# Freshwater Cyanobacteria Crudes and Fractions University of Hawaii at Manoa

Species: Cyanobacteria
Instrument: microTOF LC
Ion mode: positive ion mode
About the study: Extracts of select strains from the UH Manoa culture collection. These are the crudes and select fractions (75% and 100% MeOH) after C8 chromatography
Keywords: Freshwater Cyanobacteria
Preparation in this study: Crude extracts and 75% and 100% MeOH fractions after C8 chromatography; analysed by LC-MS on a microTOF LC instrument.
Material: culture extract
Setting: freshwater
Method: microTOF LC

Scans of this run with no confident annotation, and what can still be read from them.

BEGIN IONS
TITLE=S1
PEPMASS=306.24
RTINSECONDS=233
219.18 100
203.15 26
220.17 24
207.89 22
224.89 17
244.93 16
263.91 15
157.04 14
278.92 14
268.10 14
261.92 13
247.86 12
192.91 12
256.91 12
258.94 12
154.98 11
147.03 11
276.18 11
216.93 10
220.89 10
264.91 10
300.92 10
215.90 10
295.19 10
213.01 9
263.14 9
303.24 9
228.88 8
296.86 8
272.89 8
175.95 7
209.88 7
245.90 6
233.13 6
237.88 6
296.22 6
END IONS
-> Ion formula probably C19H32NO2+. A better scan would help confirm this.

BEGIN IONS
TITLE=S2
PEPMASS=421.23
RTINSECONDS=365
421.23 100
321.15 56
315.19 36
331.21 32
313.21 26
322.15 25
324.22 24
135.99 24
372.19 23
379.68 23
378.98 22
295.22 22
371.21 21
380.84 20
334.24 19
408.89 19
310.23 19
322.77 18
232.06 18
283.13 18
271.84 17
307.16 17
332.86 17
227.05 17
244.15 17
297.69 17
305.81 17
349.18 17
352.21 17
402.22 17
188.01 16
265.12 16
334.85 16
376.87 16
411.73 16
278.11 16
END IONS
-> Ion formula probably C18H39NaO7P+. A better scan would help confirm this.

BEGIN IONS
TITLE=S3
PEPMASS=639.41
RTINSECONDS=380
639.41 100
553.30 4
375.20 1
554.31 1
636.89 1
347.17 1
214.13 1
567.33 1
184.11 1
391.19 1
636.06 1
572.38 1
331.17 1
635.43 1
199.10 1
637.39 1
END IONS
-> The ion is C35H59O10+.

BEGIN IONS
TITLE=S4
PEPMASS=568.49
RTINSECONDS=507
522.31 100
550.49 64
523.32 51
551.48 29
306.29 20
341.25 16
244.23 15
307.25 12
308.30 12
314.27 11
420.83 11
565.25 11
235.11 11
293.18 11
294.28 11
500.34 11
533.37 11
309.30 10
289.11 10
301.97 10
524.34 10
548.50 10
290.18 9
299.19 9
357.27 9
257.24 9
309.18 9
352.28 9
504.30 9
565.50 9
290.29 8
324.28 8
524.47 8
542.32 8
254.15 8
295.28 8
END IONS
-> Ion formula probably C34H66NO5+.

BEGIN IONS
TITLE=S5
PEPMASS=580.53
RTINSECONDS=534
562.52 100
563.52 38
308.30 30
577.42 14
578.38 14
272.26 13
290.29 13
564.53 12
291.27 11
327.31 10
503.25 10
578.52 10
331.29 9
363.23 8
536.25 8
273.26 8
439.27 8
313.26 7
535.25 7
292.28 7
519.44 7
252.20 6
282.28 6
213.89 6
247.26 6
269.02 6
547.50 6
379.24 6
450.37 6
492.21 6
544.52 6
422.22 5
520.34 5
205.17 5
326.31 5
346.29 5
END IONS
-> Ion formula probably C36H70NO4+.

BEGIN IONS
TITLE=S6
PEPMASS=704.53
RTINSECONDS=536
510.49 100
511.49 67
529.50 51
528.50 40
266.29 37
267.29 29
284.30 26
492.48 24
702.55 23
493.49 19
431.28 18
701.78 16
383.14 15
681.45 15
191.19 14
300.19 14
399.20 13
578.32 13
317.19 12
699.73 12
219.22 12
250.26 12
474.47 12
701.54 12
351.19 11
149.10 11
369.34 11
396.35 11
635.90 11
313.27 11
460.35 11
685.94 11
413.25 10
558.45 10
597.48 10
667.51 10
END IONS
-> Ion formula probably C38H74NO10+.

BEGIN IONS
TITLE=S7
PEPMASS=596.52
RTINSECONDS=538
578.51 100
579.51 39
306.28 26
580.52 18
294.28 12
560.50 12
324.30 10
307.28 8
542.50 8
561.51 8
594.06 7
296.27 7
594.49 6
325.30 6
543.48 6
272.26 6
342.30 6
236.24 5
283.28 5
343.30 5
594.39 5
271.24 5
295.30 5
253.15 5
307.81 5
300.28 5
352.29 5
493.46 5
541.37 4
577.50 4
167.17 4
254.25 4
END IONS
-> Ion formula probably C36H70NO5+.

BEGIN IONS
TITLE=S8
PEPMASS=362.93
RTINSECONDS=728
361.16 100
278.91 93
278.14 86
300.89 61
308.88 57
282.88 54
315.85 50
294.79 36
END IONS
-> Likely inorganic or metal-containing ion. (p = 0.65)
